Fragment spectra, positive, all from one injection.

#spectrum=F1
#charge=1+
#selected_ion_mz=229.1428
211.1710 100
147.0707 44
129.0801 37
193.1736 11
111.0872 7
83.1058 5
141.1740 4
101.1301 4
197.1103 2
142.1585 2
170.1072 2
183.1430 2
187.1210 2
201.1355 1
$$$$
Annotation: Composition C12H21O4+; not identified further. A better scan would help confirm this. Some main peaks are unassigned, so the spectrum may be mixed. RT 469 s.

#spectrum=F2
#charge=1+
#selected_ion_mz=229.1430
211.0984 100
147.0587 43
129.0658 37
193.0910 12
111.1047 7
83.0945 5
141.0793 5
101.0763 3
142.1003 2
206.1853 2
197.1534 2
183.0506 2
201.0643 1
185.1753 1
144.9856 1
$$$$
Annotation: Best ion formula, uncertain: C12H21O4+. A better scan would help confirm this. Some main peaks are unassigned, so the spectrum may be mixed. RT 472 s.

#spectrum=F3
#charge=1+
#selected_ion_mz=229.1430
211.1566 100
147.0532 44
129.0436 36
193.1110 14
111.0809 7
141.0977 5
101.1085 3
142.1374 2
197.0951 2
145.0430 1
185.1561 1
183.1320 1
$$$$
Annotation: Composition C12H21O4+; not identified further. A better scan would help confirm this. Some main peaks are unassigned, so the spectrum may be mixed. RT 463 s.

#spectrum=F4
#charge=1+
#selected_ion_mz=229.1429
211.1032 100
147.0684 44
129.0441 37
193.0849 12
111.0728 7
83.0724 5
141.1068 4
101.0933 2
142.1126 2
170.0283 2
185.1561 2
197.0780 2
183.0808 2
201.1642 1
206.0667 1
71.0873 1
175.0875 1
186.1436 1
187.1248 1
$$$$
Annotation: Composition C12H21O4+; not identified further. A better scan would help confirm this. Some main peaks are unassigned, so the spectrum may be mixed. RT 468 s.

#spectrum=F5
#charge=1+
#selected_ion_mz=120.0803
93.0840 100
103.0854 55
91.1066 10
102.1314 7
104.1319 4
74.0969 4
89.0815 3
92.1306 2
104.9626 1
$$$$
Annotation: Composition C8H10N+; not identified further. A better scan would help confirm this. Some main peaks are unassigned, so the spectrum may be mixed. RT 468 s.

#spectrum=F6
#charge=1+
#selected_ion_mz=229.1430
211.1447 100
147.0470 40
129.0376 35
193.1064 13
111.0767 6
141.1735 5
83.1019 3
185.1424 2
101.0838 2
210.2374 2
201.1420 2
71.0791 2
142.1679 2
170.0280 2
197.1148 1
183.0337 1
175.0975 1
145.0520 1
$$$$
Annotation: Best ion formula, uncertain: C12H21O4+. A better scan would help confirm this. Some main peaks are unassigned, so the spectrum may be mixed. RT 464 s.

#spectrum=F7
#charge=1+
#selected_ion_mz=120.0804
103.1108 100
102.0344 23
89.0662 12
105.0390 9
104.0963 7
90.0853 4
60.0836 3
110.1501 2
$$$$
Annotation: Best ion formula, uncertain: C8H10N+. A better scan would help confirm this. Some main peaks are unassigned, so the spectrum may be mixed. RT 466 s.

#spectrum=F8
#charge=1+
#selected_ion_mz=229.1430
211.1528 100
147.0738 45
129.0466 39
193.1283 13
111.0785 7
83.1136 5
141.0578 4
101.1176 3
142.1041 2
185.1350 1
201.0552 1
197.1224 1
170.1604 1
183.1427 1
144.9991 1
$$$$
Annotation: Best ion formula, uncertain: C12H21O4+. A better scan would help confirm this. Some main peaks are unassigned, so the spectrum may be mixed. RT 462 s.

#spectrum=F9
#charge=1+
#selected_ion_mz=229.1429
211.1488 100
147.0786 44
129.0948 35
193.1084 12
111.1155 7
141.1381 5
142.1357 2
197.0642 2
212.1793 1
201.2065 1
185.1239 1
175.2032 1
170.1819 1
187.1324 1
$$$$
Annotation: Best ion formula, uncertain: C12H21O4+. A better scan would help confirm this. Some main peaks are unassigned, so the spectrum may be mixed. RT 465 s.

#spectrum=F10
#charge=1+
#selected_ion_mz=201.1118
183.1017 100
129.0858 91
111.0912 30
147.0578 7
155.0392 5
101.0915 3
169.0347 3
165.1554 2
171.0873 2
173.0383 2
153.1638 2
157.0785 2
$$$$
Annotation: Best ion formula, uncertain: C10H17O4+. A better scan would help confirm this. Some main peaks are unassigned, so the spectrum may be mixed. RT 462 s.

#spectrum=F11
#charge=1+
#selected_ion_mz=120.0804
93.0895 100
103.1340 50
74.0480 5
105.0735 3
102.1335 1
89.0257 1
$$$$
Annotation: Best ion formula, uncertain: C8H10N+. A better scan would help confirm this. Some main peaks are unassigned, so the spectrum may be mixed. RT 484 s.

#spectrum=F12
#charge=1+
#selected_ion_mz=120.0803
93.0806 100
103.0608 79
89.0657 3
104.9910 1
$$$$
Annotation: Best ion formula, uncertain: C8H10N+. Some main peaks are unassigned, so the spectrum may be mixed. RT 471 s.

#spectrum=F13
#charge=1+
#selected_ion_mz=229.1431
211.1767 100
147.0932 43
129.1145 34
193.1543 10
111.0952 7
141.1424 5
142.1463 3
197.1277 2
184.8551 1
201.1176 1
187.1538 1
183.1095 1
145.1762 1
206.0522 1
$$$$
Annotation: Best ion formula, uncertain: C12H21O4+. A better scan would help confirm this. Some main peaks are unassigned, so the spectrum may be mixed. RT 474 s.

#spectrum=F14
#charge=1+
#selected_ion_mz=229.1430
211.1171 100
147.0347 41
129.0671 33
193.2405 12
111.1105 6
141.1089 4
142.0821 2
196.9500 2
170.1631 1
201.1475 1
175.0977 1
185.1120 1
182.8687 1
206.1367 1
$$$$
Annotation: Best ion formula, uncertain: C12H21O4+. A better scan would help confirm this. Some main peaks are unassigned, so the spectrum may be mixed. RT 466 s.

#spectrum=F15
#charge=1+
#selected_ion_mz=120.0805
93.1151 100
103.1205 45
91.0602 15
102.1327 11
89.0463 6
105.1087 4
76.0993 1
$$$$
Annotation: Best ion formula, uncertain: C8H10N+. A better scan would help confirm this. Some main peaks are unassigned, so the spectrum may be mixed. RT 486 s.

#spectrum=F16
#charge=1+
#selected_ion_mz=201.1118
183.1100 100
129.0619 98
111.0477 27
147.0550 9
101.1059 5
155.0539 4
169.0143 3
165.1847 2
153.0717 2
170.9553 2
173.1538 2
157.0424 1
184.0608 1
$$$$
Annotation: Best ion formula, uncertain: C10H17O4+. A better scan would help confirm this. Some main peaks are unassigned, so the spectrum may be mixed. RT 463 s.

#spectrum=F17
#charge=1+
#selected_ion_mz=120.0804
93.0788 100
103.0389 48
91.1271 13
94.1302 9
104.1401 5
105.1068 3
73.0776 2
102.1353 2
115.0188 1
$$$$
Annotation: Best ion formula, uncertain: C8H10N+. A better scan would help confirm this. Some main peaks are unassigned, so the spectrum may be mixed. RT 481 s.

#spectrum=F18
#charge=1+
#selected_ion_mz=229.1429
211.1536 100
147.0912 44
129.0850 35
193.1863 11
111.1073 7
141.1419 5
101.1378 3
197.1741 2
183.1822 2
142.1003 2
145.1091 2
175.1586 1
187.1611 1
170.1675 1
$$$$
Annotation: Best ion formula, uncertain: C12H21O4+. A better scan would help confirm this. Some main peaks are unassigned, so the spectrum may be mixed. RT 469 s.

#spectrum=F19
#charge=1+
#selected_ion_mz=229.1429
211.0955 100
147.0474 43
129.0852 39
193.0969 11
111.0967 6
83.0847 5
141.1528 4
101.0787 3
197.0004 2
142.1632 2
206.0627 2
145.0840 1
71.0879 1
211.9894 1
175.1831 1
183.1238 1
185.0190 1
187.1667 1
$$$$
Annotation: Best ion formula, uncertain: C12H21O4+. A better scan would help confirm this. Some main peaks are unassigned, so the spectrum may be mixed. RT 471 s.

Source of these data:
Sample origin: Homo sapiens
Instrument: LTQ Orbitrap Velos (Thermo Scientific)
Material: maternal plasma
Data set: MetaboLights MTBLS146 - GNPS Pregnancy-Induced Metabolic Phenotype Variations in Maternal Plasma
Keywords: Homo sapiens
MassIVE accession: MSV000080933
